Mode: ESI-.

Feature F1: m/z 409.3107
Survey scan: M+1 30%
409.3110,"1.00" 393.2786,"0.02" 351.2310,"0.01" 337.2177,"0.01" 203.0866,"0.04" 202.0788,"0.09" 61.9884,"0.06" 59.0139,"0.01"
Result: Best ion formula, uncertain: C28H41O2-. Observed at 2.3 min. CE 33.

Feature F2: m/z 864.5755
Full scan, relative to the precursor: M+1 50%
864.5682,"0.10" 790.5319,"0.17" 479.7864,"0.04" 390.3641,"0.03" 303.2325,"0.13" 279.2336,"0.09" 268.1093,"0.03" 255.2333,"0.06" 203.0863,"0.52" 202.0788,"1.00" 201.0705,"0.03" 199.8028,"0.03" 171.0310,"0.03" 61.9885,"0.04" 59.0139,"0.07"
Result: Best ion formula, uncertain: C48H83NO10P-. Observed at 2.3 min. CE 33.
Assigned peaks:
  59.0139 C2H3O2-
  255.2333 C16H31O2-
  279.2336 C18H31O2-
  303.2325 C20H31O2-
  864.5682 C48H83NO10P- precursor

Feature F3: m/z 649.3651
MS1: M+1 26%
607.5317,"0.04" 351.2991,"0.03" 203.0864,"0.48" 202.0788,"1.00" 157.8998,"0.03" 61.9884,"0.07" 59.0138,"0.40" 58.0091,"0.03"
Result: Small ions: 59.0138 C2H3O2-. Ranked ion formulas (unconfirmed): C41H49N2O5- (79% of fragment height). If right, neutral C41H50N2O5, [M-H]-. Observed at 2.3 min. CE 33.

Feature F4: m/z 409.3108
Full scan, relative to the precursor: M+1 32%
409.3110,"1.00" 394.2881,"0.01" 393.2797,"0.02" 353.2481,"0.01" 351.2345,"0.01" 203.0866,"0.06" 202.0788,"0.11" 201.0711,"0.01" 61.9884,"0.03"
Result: Best ion formula, uncertain: C28H41O2-. Observed at 2.2 min. CE 33.

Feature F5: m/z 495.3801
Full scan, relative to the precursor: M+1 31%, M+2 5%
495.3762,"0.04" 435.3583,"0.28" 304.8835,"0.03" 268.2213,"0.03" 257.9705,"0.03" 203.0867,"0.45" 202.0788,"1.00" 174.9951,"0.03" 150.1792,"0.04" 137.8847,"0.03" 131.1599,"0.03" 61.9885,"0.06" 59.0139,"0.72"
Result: Neutral losses: C2H4O2 to 435.3583. Small ions: 59.0139 C2H3O2-. Observed at 2.3 min. CE 33.

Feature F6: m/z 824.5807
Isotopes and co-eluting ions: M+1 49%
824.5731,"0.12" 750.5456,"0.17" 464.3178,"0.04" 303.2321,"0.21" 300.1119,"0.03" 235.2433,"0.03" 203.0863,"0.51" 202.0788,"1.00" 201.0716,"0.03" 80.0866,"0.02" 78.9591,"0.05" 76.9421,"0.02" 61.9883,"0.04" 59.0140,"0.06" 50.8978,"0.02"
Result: Likely the lipid PC O-36:5 (C44H80NO7P, [M+CH3COO]-). Observed at 2.2 min. CE 33.
Assigned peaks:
  59.0140 C2H3O2-
  78.9591 O3P-
  303.2321 C20H31O2-
  750.5456 C43H77NO7P- loss of C3H6O2
  824.5731 C46H83NO9P- precursor

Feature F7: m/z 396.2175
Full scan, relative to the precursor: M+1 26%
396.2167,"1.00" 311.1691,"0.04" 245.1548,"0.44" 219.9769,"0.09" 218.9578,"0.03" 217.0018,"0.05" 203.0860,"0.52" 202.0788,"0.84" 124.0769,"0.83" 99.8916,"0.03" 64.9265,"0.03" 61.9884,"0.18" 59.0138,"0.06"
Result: Small ions: 124.0769 C7H10NO-, 59.0138 C2H3O2-. Observed at 2.4 min. CE 33.

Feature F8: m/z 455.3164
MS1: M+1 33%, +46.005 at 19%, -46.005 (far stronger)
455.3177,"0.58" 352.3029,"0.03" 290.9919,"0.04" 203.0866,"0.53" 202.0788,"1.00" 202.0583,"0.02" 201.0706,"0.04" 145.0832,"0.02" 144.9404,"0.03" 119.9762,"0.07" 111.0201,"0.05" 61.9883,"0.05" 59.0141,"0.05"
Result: Best ion formula, uncertain: C29H43O4-. This ion alone may not settle the call. Observed at 2.2 min. CE 33.
Assigned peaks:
  59.0141 C2H3O2-
  455.3177 C29H43O4- precursor

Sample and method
Acquired on: Thermo Orbitrap Exploris 120
Study design: Tests whether loss of TIGAR in intestinal epithelium changes glycolysis and pentose phosphate pathway metabolites in mouse colon. Colon tissue from floxed control and epithelium-specific TIGAR knockout mice was compared with and without DSS-induced colitis, 3 mice per group.
Run type: pooled QC
Run details: material: Colon; chromatography: HILIC; ACQUITY UPLC BEH Amide (150 x 2.1 mm, 1.7 μm)
Title: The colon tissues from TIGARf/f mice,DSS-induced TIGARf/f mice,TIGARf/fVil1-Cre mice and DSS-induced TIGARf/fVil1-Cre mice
